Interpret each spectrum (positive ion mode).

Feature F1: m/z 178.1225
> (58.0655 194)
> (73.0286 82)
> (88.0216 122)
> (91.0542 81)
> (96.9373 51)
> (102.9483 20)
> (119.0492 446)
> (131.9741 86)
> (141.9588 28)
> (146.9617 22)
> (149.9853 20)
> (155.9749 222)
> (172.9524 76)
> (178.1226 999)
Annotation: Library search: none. Formula: undetermined. It comes off at 69 s.

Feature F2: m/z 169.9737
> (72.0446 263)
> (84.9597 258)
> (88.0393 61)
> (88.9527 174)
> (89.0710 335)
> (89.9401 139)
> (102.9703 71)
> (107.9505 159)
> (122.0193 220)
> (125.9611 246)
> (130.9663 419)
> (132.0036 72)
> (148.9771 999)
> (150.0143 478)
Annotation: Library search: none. Formula: undetermined. It comes off at 60 s.

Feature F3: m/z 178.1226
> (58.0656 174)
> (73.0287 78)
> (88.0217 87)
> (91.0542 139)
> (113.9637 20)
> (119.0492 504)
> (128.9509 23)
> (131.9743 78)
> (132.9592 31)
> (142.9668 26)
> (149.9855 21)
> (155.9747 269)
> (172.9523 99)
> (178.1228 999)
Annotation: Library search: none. Formula: undetermined. It comes off at 99 s.

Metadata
Mass spectrometer: Q Exactive
Method: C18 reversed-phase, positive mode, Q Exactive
Run type: blank
Dataset: SEED - Hyperbaric
